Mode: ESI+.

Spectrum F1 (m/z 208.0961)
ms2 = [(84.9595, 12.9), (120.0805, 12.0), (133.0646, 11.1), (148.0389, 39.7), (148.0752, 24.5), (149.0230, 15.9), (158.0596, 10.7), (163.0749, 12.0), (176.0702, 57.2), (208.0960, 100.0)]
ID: Mass differences fit CH4O to 176.0702, CH3NO to 163.0749, C3H9N to 149.0230, C2H4O2 to 148.0752. Tentative composition C11H14NO3+. Estimated probability 0.78. Eluted at 1.6 min.

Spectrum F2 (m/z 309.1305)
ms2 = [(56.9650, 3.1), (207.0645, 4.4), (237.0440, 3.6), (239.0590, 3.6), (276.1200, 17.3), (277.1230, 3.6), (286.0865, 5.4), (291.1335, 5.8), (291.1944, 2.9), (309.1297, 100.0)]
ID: Tentative composition C14H22NaO6+. This ion alone may not settle the call. Eluted at 1.5 min.

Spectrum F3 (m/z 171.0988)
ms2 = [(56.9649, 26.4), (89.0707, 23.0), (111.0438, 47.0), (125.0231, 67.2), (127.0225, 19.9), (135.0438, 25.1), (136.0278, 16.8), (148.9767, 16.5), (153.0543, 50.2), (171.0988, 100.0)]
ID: By mass alone: 111.0438 C6H7O2+. Eluted at 1.6 min.

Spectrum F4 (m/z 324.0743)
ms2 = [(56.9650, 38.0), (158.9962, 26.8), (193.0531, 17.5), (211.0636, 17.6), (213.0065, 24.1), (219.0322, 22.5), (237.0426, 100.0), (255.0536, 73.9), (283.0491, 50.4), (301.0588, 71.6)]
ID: Likely metal adduct ion. Estimated probability 0.71. Eluted at 1.7 min.

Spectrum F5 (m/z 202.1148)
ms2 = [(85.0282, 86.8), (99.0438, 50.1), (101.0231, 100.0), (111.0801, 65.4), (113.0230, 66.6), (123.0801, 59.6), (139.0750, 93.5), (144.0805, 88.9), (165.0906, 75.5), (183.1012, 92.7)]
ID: Tentative composition C10H17O4+. The selected precursor is its M+1 isotope peak. Estimated probability 0.77. Eluted at 1.1 min.

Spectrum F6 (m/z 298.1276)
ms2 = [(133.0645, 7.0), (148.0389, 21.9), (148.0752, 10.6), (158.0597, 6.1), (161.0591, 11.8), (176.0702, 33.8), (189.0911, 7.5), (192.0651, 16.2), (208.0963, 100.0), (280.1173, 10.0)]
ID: Mass differences fit H2O to 280.1173. Peaks explained: 208.0963 C11H14NO3+, 192.0651 C10H10NO3+, 176.0702 C10H10NO2+, 148.0389 C8H6NO2+. Tentatively Triticone E, CCC=C1C=CC(=O)C(O)C12C(=O)N(OC)C(C)(O)C2O (C14H19NO6, [M+H]+). Estimated probability 0.53. Eluted at 1.1 min.
Ranked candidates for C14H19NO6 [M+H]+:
- Triticone E, CCC=C1C=CC(=O)C(O)C12C(=O)N(OC)C(C)(O)C2O: 0.53
- something else: 0.47

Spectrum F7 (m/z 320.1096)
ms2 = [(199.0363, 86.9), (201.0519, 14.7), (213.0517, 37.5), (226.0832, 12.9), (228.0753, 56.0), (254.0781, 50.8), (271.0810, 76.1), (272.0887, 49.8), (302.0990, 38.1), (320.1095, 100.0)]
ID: Mass differences fit H2O to 302.0990. Fragments: 272.0887 C13H15NNaO4+, 199.0363 C10H8NaO3+. C14H19NNaO6+; most likely C14H19NO6 as [M+Na]+. No structure assigned. Estimated probability 0.79. Eluted at 1.7 min.

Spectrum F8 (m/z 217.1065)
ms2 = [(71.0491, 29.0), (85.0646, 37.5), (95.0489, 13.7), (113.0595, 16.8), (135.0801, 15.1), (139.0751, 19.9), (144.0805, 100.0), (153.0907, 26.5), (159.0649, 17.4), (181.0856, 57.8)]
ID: Mass differences fit 2 H2O to 181.0856, CH2O2 + H2O to 153.0907, C5H8O4 to 85.0646, C6H10O4 to 71.0491. Peaks explained: 181.0856 C10H13O3+, 159.0649 C7H11O4+, 153.0907 C9H13O2+, 139.0751 C8H11O2+, 85.0646 C5H9O+, 71.0491 C4H7O+. C10H17O5+; most likely C10H16O5 as [M+H]+. No structure assigned. Estimated probability 0.80. Eluted at 1.5 min.

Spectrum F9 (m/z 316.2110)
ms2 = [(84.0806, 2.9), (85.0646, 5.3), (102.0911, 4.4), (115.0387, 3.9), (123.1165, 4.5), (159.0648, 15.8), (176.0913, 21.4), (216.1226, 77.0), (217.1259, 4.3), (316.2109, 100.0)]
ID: Main product ions: 216.1226 C10H18NO4+, 176.0913 C7H14NO4+. Tentatively COC(=O)CCC(=O)OCCN1C(C)(C)CC(O)CC1(C)C (C16H29NO5, [M+H]+). Estimated probability 0.66. Eluted at 1.1 min.
Ranked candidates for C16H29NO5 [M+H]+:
- COC(=O)CCC(=O)OCCN1C(C)(C)CC(O)CC1(C)C: 0.66
- C=C(CC(=O)OC)OOCCN1C(C)(C)CC(O)CC1(C)C: 0.06
- COC(=O)CCC(=O)OCCN1C(C)(C)CCC(O)C1(C)C: 0.03
- something else: 0.25

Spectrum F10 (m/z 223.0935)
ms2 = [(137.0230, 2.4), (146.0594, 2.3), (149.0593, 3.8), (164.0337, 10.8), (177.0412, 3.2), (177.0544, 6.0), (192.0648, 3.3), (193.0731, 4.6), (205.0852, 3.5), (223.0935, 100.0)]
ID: Tentative composition C10H16NaO4+. This ion alone may not settle the call. Eluted at 1.2 min.

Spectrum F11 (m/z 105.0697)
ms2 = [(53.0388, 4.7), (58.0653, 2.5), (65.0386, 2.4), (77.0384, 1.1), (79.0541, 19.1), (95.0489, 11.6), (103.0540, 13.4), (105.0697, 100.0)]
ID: Peaks explained: 79.0541 C6H7+, 65.0386 C5H5+, 53.0388 C4H5+. The ion is C8H9+. Eluted at 1.5 min.

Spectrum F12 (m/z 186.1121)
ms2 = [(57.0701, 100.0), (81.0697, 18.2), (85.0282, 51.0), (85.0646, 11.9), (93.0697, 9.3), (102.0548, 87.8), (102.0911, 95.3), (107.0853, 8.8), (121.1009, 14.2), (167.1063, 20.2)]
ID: Mass differences fit C5H7NO3 to 57.0701. C9H16NO3+; most likely C9H15NO3 as [M+H]+. No structure assigned. Estimated probability 0.81. Eluted at 1.6 min.
Ranked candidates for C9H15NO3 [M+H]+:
- CC(=O)CC(=O)NC(=O)CC(C)C (in silico): 0.07
- 2-methyl-N-(3-oxobutanoyl)butanamide, CCC(C)C(=O)NC(=O)CC(C)=O: 0.06
- N-(3-oxobutanoyl)pentanamide, CCCCC(=O)NC(=O)CC(C)=O: 0.04
- something else: 0.83

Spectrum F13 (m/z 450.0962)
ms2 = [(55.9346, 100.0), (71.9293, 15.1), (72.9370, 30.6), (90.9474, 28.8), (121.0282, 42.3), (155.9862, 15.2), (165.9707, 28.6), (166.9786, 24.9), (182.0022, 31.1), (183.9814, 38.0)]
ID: Not annotated. Eluted at 1.6 min.

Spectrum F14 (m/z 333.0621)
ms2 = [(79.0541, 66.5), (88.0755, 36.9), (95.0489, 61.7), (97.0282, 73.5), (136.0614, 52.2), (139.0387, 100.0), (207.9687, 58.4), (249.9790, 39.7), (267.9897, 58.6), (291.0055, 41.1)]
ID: By mass alone: 139.0387 C7H7O3+, 136.0614 C5H6N5+, 97.0282 C5H5O2+, 95.0489 C6H7O+, 79.0541 C6H7+. Eluted at 1.3 min.

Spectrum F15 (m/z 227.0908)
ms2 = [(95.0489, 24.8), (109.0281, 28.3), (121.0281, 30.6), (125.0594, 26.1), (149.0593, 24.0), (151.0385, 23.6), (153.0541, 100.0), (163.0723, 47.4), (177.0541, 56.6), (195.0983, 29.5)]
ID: Mass differences fit C5H8O4 to 95.0489. C11H15O5+; most likely C11H14O5 as [M+H]+. No structure assigned. Estimated probability 0.82. Eluted at 1.2 min.
Ranked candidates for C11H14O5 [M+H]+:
- Sarracenin, COC(=O)C1=COC2OC3CC1C2C(C)O3: 0.10
- COC(=O)C1=COC(C)C2COC(=O)CC12: 0.06
- COC(=O)C1=COC2OC3OC(C)CC2C13: 0.04
- something else: 0.80

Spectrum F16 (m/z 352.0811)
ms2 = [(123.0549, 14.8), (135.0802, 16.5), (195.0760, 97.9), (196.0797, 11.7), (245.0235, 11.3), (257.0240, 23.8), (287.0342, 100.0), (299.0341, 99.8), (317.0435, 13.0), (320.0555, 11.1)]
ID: Mass differences fit CH4O to 320.0555, H2O + NH3 to 317.0435. Fragments: 299.0341 C13H13Cl2N2O2+, 287.0342 C12H13Cl2N2O2+, 257.0240 C11H11Cl2N2O+, 195.0760 C9H11N2O3+, 135.0802 C9H11O+, 123.0549 C6H7N2O+. Tentatively CC(=O)Nc1ccc(C(O)C(CO)NC(=O)C(Cl)Cl)cc1 (C13H16Cl2N2O4, [M+NH4]+). Estimated probability 0.61. Eluted at 1.6 min.
Ranked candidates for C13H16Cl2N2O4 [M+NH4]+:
- CC(=O)Nc1ccc(C(O)C(CO)NC(=O)C(Cl)Cl)cc1: 0.61
- CC(=O)Nc1cccc(C(O)C(CO)NC(=O)C(Cl)Cl)c1 (in silico): 0.03
- something else: 0.36

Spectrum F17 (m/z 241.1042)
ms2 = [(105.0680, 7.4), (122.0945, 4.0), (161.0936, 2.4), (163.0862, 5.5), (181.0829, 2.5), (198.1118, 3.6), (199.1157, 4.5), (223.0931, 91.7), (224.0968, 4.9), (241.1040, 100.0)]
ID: Mass differences fit H2O to 223.0931. C10H18NaO5+; most likely C10H18O5 as [M+Na]+. No structure assigned. Estimated probability 0.80. Eluted at 1.2 min.

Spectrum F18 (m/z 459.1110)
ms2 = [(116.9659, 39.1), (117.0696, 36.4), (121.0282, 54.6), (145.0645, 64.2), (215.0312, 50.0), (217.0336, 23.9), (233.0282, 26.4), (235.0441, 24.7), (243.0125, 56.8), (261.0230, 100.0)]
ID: Reads as calcium adduct ion (CaC14H26N3O10Na+). Estimated probability 0.61. Eluted at 1.6 min.

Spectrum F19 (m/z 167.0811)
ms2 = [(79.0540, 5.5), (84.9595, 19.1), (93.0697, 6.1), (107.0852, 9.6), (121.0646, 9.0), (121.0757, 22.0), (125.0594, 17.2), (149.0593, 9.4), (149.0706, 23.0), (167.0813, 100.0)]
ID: Mass differences fit H2O to 149.0706, CH2O2 to 121.0757. Peaks explained: 149.0706 C8H9N2O+, 125.0594 C7H9O2+, 121.0757 C7H9N2+. C8H11N2O2+; most likely C8H10N2O2 as [M+H]+. No structure assigned. Estimated probability 0.88. Eluted at 1.2 min.
Ranked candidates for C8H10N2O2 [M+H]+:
- 2-(3,6-dimethylpyrazin-2-yl)acetic acid, Cc1cnc(C)c(CC(=O)O)n1: 0.10
- something else: 0.90

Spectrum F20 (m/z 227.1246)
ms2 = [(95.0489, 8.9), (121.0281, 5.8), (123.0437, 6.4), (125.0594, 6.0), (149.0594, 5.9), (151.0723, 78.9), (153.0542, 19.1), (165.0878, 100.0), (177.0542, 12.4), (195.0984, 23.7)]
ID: Mass differences fit CH4O to 195.0984. By mass alone: 153.0542 C8H9O3+. Eluted at 1.3 min.

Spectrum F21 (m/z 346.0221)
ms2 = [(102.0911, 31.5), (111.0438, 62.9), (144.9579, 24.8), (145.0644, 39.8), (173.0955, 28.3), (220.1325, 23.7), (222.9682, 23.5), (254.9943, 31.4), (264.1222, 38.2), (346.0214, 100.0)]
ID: By mass alone: 111.0438 C6H7O2+, 102.0911 C5H12NO+. Eluted at 1.2 min.

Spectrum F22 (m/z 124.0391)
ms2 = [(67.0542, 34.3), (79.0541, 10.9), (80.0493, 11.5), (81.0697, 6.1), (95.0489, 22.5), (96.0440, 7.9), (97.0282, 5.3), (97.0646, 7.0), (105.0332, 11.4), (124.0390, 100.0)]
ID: Mass differences fit HCN to 97.0282, CO to 96.0440, CO2 to 80.0493. The ion is C6H6NO2+. This scan alone may not settle the call. Eluted at 1.2 min.

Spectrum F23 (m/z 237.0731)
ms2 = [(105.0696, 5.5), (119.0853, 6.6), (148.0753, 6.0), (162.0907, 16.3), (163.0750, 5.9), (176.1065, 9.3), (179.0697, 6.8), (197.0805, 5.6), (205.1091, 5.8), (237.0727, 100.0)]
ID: Tentative composition C10H14NaO5+. This scan alone may not settle the call. Eluted at 1.4 min.

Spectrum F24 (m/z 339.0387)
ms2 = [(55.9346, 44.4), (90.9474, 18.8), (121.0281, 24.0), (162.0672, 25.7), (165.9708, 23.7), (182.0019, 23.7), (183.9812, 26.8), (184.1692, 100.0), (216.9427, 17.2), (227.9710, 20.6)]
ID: Reads as iron adduct ion (FeC13H17NO6+). Estimated probability 0.80. Eluted at 1.5 min.

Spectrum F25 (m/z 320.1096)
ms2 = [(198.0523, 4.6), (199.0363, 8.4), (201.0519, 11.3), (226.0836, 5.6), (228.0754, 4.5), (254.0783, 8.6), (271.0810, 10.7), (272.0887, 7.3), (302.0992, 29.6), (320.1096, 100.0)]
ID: Mass differences fit H2O to 302.0992. C14H19NNaO6+; most likely C14H19NO6 as [M+Na]+. No structure assigned. Estimated probability 0.87. Eluted at 1.3 min.
Ranked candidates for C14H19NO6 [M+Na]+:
- CC=CC1C=CC(=O)C(O)C12C(=O)N(OC)C(C)(O)C2O: 0.19
- something else: 0.81

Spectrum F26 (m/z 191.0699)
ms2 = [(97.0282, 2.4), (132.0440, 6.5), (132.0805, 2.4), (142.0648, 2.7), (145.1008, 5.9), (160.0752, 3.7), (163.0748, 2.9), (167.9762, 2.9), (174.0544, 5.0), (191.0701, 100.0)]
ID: Mass differences fit CO to 163.0748. The ion is C11H11O3+. This scan alone may not settle the call. Eluted at 1.1 min.

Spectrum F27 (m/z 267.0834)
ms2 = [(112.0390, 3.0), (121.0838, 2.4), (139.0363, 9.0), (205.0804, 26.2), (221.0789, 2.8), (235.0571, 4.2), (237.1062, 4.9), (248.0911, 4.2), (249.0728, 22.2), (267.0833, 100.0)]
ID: Mass differences fit H2O to 249.0728, CH4O to 235.0571, CH2O2 to 221.0789. Assigned ions: 249.0728 C11H14NaO5+, 235.0571 C10H12NaO5+, 221.0789 C10H14NaO4+, 139.0363 C5H8NaO3+. C11H16NaO6+; most likely C11H16O6 as [M+Na]+. No structure assigned. Eluted at 1.6 min.

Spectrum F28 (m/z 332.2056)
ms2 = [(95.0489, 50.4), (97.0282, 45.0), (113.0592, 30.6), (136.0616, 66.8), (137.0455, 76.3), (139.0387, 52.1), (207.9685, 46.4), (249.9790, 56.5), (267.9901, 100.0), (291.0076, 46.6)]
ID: The ion is C16H30NO6+. This scan alone may not settle the call. Eluted at 1.4 min.

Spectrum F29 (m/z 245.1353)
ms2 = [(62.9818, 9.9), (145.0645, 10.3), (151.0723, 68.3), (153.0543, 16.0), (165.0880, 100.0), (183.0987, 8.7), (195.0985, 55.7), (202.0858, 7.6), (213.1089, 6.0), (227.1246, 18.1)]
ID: Mass differences fit H2O to 227.1246. Tentative composition C8H17N6O3+. Estimated probability 0.70. Eluted at 1.4 min.
Ranked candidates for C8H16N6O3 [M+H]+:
- COCNc1nc(NCO)nc(NCOC)n1: 0.30
- COCN(COC)c1nc(N)nc(NCO)n1: 0.18
- something else: 0.52

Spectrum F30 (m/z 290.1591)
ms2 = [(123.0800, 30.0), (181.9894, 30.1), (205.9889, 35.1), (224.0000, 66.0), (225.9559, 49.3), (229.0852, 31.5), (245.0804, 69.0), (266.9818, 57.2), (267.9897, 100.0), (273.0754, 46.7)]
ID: Tentative composition C13H24NO6+. This scan alone may not settle the call. Much of the strong signal is not assigned to this ion. Eluted at 1.4 min.

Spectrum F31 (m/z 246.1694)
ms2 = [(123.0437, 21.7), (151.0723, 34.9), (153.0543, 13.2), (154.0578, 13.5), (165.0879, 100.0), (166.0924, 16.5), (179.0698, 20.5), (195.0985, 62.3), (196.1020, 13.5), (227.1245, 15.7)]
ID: Tentative composition C12H24NO4+. This scan alone may not settle the call. Much of the strong signal is not assigned to this ion. Eluted at 1.1 min.

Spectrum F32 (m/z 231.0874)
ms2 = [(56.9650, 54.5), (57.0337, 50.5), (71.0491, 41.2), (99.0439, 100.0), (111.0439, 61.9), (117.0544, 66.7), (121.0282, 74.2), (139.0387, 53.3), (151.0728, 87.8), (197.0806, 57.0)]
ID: By mass alone: 139.0387 C7H7O3+, 117.0544 C5H9O3+, 111.0439 C6H7O2+, 99.0439 C5H7O2+, 57.0337 C3H5O+. Eluted at 1.5 min.

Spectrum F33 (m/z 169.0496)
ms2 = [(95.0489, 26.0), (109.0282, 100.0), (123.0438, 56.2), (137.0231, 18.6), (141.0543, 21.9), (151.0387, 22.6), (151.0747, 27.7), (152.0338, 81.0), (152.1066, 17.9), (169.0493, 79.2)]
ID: Mass differences fit H2O to 151.0387, CH2O2 to 123.0438, C2H4O2 to 109.0282, C2H2O3 to 95.0489. Fragments: 151.0387 C8H7O3+, 141.0543 C7H9O3+, 137.0231 C7H5O3+, 123.0438 C7H7O2+, 109.0282 C6H5O2+, 95.0489 C6H7O+. C8H9O4+; most likely C8H8O4 as [M+H]+. No structure assigned. Estimated probability 0.73. Eluted at 1.2 min.
Ranked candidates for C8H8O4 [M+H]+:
- Norcantharidin, O=C1OC(=O)C2C3CCC(O3)C12: 0.22
- 5,7,9-trioxatricyclo[6.3.0.02,6]undec-10-en-4-one, O=C1CC2C(O1)OC1OC=CC12: 0.04
- something else: 0.74

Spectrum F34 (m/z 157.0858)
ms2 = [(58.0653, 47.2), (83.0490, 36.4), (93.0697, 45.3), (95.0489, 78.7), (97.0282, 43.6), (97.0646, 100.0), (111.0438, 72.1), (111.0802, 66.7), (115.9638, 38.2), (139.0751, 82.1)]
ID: Mass differences fit H2O to 139.0751, CH2O2 to 111.0802, C2H6O to 111.0438, C2H4O2 to 97.0646. By mass alone: 139.0751 C8H11O2+, 111.0802 C7H11O+, 111.0438 C6H7O2+, 97.0646 C6H9O+, 95.0489 C6H7O+. Eluted at 1.7 min.

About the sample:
Source: Alternaria
Mass spectrometer: Q Exactive
Material: fungal culture extract
Method: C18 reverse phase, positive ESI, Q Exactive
Time: 3 weeks
Extract: ethyl acetate
Study: Chemical and Genetic Fungal Diversity
